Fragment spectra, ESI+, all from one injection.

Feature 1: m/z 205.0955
115.0551/16 C9H7+ loss of C2H6N2O2
117.0598/10
118.0639/44 C8H8N+ loss of C3H5NO2
130.0625/11
132.0792/20
142.0603/12
143.0705/21
144.0788/20
146.0596/53 C9H8NO+ loss of C2H5NO
147.0619/6
159.0903/12 C10H11N2+ loss of CH2O2
170.0606/7 C11H8NO+ loss of H2O + NH3
188.0695/100 C11H10NO2+ loss of NH3
189.0723/12
Annotation: Best ion formula, uncertain: C11H13N2O2+. The call may need more than this one scan. (p = 0.62). RT 151 s.
Possible structures for C11H12N2O2 [M+H]+ (probability): Tryptophan, NC(Cc1c[nH]c2ccccc12)C(=O)O (0.49); other (0.51)

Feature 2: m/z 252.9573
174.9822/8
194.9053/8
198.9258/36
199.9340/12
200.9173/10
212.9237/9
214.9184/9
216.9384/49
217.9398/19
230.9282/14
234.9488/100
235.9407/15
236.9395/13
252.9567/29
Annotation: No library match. Ranked ion formulas (unconfirmed): C7H7Cl2N2O2S+ 0.13. Losses from the precursor: 3 H2O to 198.9258. RT 228 s.

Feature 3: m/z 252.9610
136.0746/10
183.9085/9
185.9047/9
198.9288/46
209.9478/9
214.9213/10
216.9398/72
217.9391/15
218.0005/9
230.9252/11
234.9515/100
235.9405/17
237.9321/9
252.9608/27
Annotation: Reads as inorganic or metal-containing ion. (p = 0.80). RT 244 s.

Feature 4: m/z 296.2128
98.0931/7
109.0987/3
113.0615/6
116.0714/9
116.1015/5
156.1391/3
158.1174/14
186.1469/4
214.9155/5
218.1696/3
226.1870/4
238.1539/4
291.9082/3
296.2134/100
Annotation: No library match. No confident formula. RT 256 s.

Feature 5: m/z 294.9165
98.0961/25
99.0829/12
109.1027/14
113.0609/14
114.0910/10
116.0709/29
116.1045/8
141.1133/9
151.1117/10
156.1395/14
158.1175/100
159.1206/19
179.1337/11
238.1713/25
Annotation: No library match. No confident formula. RT 262 s.

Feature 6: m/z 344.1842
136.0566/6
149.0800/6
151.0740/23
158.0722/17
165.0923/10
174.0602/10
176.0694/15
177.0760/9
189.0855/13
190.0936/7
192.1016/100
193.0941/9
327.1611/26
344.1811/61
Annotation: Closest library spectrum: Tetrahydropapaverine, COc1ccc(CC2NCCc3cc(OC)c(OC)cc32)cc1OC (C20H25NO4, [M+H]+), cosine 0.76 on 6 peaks; too weak to name it. No confident formula. RT 326 s.

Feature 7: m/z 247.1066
110.9759/34
130.0632/40
132.0796/48 C9H10N+ loss of C4H5NO3
142.0655/20 C10H8N+ loss of C3H7NO3
146.0580/33
151.0730/32
159.0910/77 C10H11N2+ loss of C3H4O3
170.0587/25 C11H8NO+ loss of C2H7NO2
188.0701/100 C11H10NO2+ loss of C2H5NO
193.1234/30
194.1267/21
201.1014/85 C12H13N2O+ loss of CH2O2
205.0941/27
223.0710/58
Annotation: [M+H]+ of C13H14N2O3; best candidate, uncertain: N-Acetyltryptophan, CC(=O)NC(Cc1c[nH]c2ccccc12)C(=O)O. (p = 0.51). RT 327 s.
Possible structures for C13H14N2O3 [M+H]+ (probability): N-Acetyltryptophan, CC(=O)NC(Cc1c[nH]c2ccccc12)C(=O)O (0.51); other (0.49)

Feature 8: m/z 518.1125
176.0231/8
203.0347/32
205.0324/9
297.0604/23
299.0544/9
324.0717/100
325.0734/21
326.0618/26
342.0792/39 C18H14ClFN3O+ loss of C6H8O6
343.0610/8
343.0927/11
344.0670/10
498.4944/9
518.1129/94 precursor
Annotation: Composition C24H22ClFN3O7+; not identified further. (p = 0.99). RT 340 s.

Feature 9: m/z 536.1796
128.0521/16 C6H10NS+
132.0808/14 C9H10N+
143.0813/100 C6H11N2O2+
144.0803/16 C10H10N+
145.0775/10
147.0911/11 C9H11N2+
160.0406/45
173.0682/11
174.0598/17
333.0913/14
350.1162/66 C16H20N3O4S+ loss of C7H10N2O4
351.1200/9
394.1058/32 C17H20N3O6S+ loss of C6H10N2O2
536.1776/18 precursor
Annotation: Tentatively CCN1CCN(C(=O)NC(C(=O)NC(C(=O)O)C2NC(C(=O)O)C(C)(C)S2)c2ccccc2)C(=O)C1=O or a related isomer (C23H29N5O8S, [M+H]+). Class: Carboxylic acids and derivatives. (p = 0.66). RT 341 s.
Possible structures for C23H29N5O8S [M+H]+ (probability): CCN1CCN(C(=O)NC(C(=O)NC(C(=O)O)C2NC(C(=O)O)C(C)(C)S2)c2ccccc2)C(=O)C1=O (0.66); other (0.34)

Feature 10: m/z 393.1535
147.0772/7 C8H12NaO+
149.0918/7
150.1007/7
152.9813/7
177.1308/9
199.0192/45
200.0278/7
217.0403/7
217.1185/98 C12H18NaO2+ loss of C6H8O6
218.1239/13
235.0612/7 C12H11O5+ loss of C6H15NaO3
329.9006/7
354.8790/12
393.1506/100 precursor
Annotation: Best ion formula, uncertain: C18H26NaO8+. A better scan would help confirm this. (p = 0.78). RT 354 s.

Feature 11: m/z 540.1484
160.0439/7
165.0603/9
182.0262/18 C8H8NO2S+
200.0298/6 C6H6N3O5+
239.0402/7
321.0885/6
398.0744/100
399.0833/19
446.8714/11
464.8776/8
480.4953/6
498.4945/10
499.0146/7
540.1447/7 precursor
Annotation: Tentatively piperacillin, CCN1CCN(C(=O)NC(C(=O)NC2C(=O)N3C2SC(C)(C)C3C(=O)O)c2ccccc2)C(=O)C1=O or a related isomer (C23H27N5O7S, [M+Na]+). (p = 0.64). RT 386 s.
Possible structures for C23H27N5O7S [M+Na]+ (probability): piperacillin, CCN1CCN(C(=O)NC(C(=O)NC2C(=O)N3C2SC(C)(C)C3C(=O)O)c2ccccc2)C(=O)C1=O (0.64); other (0.36)

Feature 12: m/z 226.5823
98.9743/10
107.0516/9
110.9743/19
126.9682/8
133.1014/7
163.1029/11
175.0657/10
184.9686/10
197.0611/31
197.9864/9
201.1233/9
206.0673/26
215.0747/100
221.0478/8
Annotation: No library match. No confident formula. RT 415 s.

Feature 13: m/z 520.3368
125.0007/12 C2H6O4P+
184.0737/100
185.0701/21
186.0817/6
489.4889/10
489.9814/7
498.4879/13
499.4739/4
502.2697/7
507.4597/5
507.4926/7
507.9960/6
520.3414/43 precursor
Annotation: C26H51NO7P+; most likely C26H50NO7P as [M+H]+. No structure assigned. Class: Glycerophospholipids. A better scan would help confirm this. (p = 0.91). RT 539 s.

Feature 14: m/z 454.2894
109.1061/4
155.0113/6
184.0717/7
216.0556/6
282.2769/16 C18H36NO+ loss of C3H9O6P
283.2781/7
313.2720/100 C19H37O3+ loss of C2H8NO4P
314.2775/20
393.2353/20
394.2408/6
401.2137/9
436.2729/29
437.2668/7 C21H42O7P+ loss of NH3
Annotation: Composition C21H45NO7P+; not identified further. Class: Glycerophospholipids. A better scan would help confirm this. (p = 0.98). RT 560 s.

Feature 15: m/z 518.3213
104.1065/19 C5H14NO+
124.9923/2
146.9805/11 C2H5NaO4P+
162.9439/5
184.0739/3
313.2741/12 C19H37O3+
459.2440/35 C21H41NaO7P+ loss of C3H9N
460.2495/8
461.2700/3
515.3096/18
515.8132/23
516.3088/13
516.8089/4
518.3217/100 precursor
Annotation: Tentatively the lipid LPC 16:0 (C24H50NO7P, [M+Na]+). (p = 0.65). RT 569 s.

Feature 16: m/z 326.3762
184.1986/2
186.2216/23 C12H28N+ loss of C10H20
187.2252/3
324.3624/1
326.3758/100 precursor
Annotation: Likely Didecyl-dimethylammonium, CCCCCCCCCC[N+](C)(C)CCCCCCCCCC or a close isomer (C22H48N, [M]+). Class: Organonitrogen compounds. (p = 0.86). RT 604 s.
Possible structures for C22H48N [M]+ (probability): Didecyl-dimethylammonium, CCCCCCCCCC[N+](C)(C)CCCCCCCCCC (0.86); dimethyl-bis(8-methylnonyl)azanium, CC(C)CCCCCCC[N+](C)(C)CCCCCCCC(C)C (0.03); other (0.11)

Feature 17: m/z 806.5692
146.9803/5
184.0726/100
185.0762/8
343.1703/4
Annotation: Likely the lipid PC 38:6 (C46H80NO8P, [M+H]+). (p = 0.88). RT 616 s.

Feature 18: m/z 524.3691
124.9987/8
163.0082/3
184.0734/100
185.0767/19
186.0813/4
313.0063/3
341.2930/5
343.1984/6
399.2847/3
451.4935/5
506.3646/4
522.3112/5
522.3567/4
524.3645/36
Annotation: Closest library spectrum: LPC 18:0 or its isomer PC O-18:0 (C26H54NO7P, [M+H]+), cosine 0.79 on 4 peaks; too weak to name it. No confident formula. RT 621 s.

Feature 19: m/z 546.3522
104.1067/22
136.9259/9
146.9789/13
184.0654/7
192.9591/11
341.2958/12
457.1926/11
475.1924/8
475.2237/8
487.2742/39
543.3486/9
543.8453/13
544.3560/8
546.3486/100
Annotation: Best ion formula, uncertain: C26H54NNaO7P+. RT 634 s.

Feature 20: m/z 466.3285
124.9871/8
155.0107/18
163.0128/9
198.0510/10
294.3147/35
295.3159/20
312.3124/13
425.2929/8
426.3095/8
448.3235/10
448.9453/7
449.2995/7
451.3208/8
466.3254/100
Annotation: Composition C23H49NO6P+; not identified further. RT 634 s.

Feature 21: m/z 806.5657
146.9845/15 C4H4O4P+
184.0717/100
186.0703/6
802.5328/3
803.6661/4
804.0106/6
Annotation: Likely the lipid PC 38:6 (C46H80NO8P, [M+H]+). (p = 0.87). RT 648 s.

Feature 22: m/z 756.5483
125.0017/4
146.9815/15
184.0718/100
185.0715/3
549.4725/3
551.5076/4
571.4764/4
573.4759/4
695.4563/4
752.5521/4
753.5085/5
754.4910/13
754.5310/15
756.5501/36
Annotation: C42H79NO8P+; most likely C42H78NO8P as [M+H]+. No structure assigned. Class: Glycerophospholipids. (p = 0.84). RT 669 s.

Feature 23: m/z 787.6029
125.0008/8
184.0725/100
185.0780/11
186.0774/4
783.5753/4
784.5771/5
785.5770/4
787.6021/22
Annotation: Composition C44H85NO8P+; not identified further. Class: Glycerophospholipids. What was isolated is the M+1 isotope of that ion. (p = 0.91). RT 680 s.

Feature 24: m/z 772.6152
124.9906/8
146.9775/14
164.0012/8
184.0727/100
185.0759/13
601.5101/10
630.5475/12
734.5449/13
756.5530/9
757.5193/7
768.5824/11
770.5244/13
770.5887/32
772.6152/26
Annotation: Likely the lipid PC O-36:2 (C44H86NO7P, [M+H]+). A better scan would help confirm this. (p = 0.75). RT 680 s.

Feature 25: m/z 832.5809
146.9813/37
184.0734/100
627.5148/9
647.4998/12
649.5165/14
650.5113/22
651.5457/8
773.5145/13 C45H74O8P+ loss of C3H9N
828.6780/7
829.5053/7
830.5200/19
830.5585/24
830.6805/7
832.5840/69 precursor
Annotation: Likely the lipid PC 40:7 (C48H82NO8P, [M+H]+). (p = 0.79). RT 693 s.

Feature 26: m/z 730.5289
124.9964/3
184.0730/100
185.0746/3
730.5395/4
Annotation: Likely the lipid PC 32:2 (C40H76NO8P, [M+H]+). (p = 0.88). RT 701 s.

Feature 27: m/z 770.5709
146.9801/25
184.0741/100
185.0779/25
573.4763/10
597.4970/11 C36H70O4P+ loss of C7H11NO4
697.4821/9 C39H70O8P+ loss of C4H11N
721.4720/10
754.5148/11
756.5158/18
756.5527/23 C42H79NO8P+ loss of CH2
757.5316/12
758.5671/15
760.5875/10
768.5777/13
Annotation: Best ion formula, uncertain: C43H81NO8P+. Class: Glycerophospholipids. (p = 0.59). RT 708 s.

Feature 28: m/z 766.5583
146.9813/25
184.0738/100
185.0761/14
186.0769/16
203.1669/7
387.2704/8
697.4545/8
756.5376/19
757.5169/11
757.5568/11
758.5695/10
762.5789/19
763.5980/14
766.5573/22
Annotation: Tentatively the lipid PC 32:0;O2 (C40H80NO10P, [M+H]+). RT 714 s.

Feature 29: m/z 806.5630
123.1163/6 C9H15+
146.9809/41
184.0725/100
185.0790/6 C9H13O4+
575.5125/5 C34H72O4P+
603.5109/6
621.4866/7
624.5106/6
780.4768/6
782.5445/6
802.5214/6
803.5482/6
804.5386/6
806.5658/38 precursor
Annotation: C46H81NO8P+; most likely C46H80NO8P as [M+H]+. No structure assigned. Class: Glycerophospholipids. (p = 0.84). RT 726 s.

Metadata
Species: Homo sapiens
MS platform: maXis
Extract: ethyl acetate:methanol:water 2:2:1
Method: LC-MS/MS, maXis
Material: lung tissue
Clinical group: cystic fibrosis
Project: Cystic Fibrosis Lung Tissue
